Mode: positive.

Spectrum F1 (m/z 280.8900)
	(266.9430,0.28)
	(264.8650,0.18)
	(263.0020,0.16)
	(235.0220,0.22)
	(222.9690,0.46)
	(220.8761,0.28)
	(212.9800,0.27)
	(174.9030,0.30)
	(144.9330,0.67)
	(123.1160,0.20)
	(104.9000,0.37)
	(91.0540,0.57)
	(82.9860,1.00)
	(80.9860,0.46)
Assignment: No formula scored well. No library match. Retention time: 7.1 min.

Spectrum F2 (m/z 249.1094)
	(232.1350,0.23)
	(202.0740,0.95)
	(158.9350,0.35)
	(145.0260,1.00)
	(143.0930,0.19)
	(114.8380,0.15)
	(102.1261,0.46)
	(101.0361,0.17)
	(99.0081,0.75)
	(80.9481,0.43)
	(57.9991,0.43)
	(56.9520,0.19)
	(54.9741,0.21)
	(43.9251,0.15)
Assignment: Best ion formula, uncertain: C12H18NaO4+. Some main peaks are unassigned, so the spectrum may be mixed. Retention time: 7.2 min.

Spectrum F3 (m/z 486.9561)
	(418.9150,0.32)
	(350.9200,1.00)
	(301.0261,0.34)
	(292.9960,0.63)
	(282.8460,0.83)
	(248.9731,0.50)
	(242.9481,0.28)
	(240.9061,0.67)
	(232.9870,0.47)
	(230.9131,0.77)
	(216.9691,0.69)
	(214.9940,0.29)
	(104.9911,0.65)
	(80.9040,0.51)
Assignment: Reads as inorganic or metal-containing ion. Retention time: 6.9 min.

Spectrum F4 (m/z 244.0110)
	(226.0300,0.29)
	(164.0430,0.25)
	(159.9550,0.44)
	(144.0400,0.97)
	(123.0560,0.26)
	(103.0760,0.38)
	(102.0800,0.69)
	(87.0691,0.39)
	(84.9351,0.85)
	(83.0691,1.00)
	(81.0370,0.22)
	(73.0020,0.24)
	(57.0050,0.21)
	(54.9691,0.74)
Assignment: Neutral losses: HPO3 to 164.0430. No formula scored well. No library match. Retention time: 7.3 min.

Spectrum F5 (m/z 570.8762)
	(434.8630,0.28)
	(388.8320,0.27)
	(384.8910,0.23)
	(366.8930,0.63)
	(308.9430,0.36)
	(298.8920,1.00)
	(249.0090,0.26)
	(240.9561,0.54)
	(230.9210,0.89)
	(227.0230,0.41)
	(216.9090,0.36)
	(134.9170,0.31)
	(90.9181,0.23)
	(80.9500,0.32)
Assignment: Reads as inorganic or metal-containing ion. Retention time: 6.9 min.

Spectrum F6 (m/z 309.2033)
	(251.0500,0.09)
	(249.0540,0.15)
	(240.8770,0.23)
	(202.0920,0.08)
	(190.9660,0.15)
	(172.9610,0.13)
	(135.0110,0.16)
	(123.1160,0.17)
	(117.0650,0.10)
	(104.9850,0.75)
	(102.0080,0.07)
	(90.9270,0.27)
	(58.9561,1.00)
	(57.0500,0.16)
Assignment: No formula scored well. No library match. Retention time: 7.2 min.

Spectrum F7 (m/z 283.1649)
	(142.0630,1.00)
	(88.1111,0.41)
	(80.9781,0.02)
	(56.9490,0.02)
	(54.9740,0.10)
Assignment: Best ion formula, uncertain: C14H23N2O4+. This ion alone may not settle the call. Retention time: 7.1 min.

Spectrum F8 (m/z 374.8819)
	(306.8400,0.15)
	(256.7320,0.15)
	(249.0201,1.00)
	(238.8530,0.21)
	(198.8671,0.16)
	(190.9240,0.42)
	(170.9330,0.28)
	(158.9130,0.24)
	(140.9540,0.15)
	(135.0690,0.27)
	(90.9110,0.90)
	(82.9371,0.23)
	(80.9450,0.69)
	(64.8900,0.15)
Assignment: Reads as inorganic or metal-containing ion. Retention time: 7.2 min.

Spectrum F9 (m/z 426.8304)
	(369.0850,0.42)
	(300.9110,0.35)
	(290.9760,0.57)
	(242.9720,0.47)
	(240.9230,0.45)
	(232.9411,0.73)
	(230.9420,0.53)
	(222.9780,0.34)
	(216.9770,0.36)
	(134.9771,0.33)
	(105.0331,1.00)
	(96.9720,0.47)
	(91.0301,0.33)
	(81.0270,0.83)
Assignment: Reads as inorganic or metal-containing ion. Retention time: 7.0 min.

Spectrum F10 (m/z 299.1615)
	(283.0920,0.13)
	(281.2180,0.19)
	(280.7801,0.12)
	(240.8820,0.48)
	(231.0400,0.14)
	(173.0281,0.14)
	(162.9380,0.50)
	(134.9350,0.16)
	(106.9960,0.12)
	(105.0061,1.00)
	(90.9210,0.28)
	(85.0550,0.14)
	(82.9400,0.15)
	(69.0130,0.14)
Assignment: No formula scored well. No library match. Retention time: 7.1 min.

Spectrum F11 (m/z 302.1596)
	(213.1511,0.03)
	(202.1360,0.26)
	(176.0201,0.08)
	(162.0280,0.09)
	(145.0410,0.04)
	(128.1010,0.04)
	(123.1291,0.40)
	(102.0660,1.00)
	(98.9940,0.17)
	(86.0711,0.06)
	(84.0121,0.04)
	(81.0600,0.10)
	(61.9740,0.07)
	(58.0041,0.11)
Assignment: No formula scored well. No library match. Retention time: 6.9 min.

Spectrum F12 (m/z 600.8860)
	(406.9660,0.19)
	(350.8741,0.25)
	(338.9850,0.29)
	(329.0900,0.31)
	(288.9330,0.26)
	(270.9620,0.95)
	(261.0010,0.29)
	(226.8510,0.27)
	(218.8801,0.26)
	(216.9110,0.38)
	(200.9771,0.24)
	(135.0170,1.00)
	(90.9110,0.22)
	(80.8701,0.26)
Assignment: Reads as inorganic or metal-containing ion. Retention time: 7.2 min.

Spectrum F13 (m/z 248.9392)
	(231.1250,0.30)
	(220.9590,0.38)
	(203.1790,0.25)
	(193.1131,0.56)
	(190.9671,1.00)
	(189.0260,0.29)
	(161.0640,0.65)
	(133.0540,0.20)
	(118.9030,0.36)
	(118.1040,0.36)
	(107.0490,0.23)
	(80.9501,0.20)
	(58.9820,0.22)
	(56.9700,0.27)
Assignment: No formula scored well. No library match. Retention time: 7.0 min.

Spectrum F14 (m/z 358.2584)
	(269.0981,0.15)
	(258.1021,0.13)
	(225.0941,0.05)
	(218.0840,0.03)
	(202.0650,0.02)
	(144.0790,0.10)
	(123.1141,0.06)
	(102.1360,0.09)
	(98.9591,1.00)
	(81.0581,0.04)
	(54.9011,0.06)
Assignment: Best ion formula, uncertain: C19H36NO5+. A better scan would help confirm this. Some main peaks are unassigned, so the spectrum may be mixed. Retention time: 7.3 min.

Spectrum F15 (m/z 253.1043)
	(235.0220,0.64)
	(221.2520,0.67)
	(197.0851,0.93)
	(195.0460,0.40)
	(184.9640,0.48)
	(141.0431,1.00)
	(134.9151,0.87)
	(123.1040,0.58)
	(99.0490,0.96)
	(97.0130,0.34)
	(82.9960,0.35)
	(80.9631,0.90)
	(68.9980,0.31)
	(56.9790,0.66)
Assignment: Best ion formula, uncertain: C9H13N6O3+. A better scan would help confirm this. Retention time: 7.1 min.

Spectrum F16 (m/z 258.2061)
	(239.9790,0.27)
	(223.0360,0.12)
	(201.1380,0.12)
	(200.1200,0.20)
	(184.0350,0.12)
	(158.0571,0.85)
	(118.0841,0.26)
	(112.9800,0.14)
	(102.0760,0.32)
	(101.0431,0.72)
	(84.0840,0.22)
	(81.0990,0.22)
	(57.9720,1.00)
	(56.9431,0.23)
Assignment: Best ion formula, uncertain: C14H28NO3+. A better scan would help confirm this. Some main peaks are unassigned, so the spectrum may be mixed. Retention time: 7.2 min.

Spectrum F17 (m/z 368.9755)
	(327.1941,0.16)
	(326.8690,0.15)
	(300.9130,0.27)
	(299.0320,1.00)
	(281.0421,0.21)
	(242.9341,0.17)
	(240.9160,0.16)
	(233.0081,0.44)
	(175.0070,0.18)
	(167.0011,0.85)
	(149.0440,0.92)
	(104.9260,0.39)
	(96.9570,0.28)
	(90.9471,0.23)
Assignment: Neutral losses: C5H8 to 300.9130. No formula scored well. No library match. Retention time: 7.0 min.

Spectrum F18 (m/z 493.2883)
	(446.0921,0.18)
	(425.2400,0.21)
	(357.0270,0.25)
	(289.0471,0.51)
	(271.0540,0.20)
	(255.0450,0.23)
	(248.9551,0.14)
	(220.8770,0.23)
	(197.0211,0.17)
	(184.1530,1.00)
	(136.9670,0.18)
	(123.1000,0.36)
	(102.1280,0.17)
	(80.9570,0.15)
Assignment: Best ion formula, uncertain: C24H42N2NaO7+. This ion alone may not settle the call. Retention time: 7.2 min.

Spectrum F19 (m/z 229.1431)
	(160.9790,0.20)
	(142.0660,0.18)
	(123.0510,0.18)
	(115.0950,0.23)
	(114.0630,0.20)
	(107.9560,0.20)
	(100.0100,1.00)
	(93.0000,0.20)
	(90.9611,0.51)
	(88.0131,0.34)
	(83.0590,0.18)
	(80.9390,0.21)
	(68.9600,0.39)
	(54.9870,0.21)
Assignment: No formula scored well. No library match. Retention time: 7.1 min.

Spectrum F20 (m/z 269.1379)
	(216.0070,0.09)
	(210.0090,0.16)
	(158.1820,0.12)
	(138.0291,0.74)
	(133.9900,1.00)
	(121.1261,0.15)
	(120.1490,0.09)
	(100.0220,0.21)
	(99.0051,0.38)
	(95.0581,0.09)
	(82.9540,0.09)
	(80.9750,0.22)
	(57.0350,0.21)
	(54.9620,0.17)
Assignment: No formula scored well. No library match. Retention time: 7.0 min.

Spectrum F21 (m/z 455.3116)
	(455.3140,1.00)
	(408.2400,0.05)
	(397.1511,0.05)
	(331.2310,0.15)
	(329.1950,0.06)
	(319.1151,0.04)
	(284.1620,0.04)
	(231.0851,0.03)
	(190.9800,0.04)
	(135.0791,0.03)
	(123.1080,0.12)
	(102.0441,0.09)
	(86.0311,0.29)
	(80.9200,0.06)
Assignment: No formula scored well. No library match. Retention time: 7.2 min.

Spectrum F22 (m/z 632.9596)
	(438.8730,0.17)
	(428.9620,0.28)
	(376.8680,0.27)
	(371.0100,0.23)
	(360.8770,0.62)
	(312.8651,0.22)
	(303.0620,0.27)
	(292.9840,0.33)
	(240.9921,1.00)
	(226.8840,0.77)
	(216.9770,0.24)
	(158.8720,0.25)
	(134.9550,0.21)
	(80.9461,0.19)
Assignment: Reads as inorganic or metal-containing ion. Retention time: 7.0 min.

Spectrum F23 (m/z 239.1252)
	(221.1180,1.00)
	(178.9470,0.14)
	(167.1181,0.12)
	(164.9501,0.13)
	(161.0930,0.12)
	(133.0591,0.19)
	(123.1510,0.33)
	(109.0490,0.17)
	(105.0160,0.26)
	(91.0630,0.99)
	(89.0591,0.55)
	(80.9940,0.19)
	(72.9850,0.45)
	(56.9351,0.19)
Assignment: No formula scored well. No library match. Retention time: 7.1 min.

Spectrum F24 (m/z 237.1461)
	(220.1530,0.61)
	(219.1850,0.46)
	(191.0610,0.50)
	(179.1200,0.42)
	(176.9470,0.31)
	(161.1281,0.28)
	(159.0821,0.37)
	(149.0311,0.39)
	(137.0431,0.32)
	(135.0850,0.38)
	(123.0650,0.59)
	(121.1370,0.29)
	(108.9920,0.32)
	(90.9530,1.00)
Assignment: No formula scored well. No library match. Retention time: 6.9 min.

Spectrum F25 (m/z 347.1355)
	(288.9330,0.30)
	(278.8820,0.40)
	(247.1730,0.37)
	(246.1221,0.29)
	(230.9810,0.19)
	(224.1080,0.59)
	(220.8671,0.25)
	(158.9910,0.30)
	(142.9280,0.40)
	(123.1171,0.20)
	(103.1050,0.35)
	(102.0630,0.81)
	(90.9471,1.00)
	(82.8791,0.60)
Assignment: No formula scored well. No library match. Retention time: 7.2 min.

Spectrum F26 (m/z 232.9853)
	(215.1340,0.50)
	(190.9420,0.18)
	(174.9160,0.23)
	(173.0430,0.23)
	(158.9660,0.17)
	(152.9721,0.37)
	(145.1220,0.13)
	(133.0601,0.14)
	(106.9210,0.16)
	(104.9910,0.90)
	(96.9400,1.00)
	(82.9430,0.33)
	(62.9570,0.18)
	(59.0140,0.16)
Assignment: No formula scored well. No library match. Retention time: 7.2 min.

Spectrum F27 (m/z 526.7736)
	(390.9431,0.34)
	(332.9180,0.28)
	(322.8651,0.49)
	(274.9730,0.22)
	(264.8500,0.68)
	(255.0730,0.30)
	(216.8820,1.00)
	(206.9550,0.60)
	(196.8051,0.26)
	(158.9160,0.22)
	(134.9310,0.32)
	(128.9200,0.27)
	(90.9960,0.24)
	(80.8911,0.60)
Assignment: Reads as inorganic or metal-containing ion. Retention time: 6.9 min.

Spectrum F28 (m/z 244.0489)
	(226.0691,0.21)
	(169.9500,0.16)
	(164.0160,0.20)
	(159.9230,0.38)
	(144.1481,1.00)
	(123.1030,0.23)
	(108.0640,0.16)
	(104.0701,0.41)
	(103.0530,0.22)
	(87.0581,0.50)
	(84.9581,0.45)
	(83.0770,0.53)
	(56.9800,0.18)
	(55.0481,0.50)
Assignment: No formula scored well. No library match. Retention time: 7.0 min.

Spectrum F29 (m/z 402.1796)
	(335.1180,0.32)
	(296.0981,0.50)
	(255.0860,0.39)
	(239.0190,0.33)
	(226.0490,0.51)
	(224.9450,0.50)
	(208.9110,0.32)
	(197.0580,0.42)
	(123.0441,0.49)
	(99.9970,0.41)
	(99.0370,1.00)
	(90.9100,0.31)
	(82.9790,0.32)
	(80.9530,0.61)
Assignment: No formula scored well. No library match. Retention time: 7.1 min.

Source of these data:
Source: Homo sapiens
MS platform: Orbitrap Eclipse
Study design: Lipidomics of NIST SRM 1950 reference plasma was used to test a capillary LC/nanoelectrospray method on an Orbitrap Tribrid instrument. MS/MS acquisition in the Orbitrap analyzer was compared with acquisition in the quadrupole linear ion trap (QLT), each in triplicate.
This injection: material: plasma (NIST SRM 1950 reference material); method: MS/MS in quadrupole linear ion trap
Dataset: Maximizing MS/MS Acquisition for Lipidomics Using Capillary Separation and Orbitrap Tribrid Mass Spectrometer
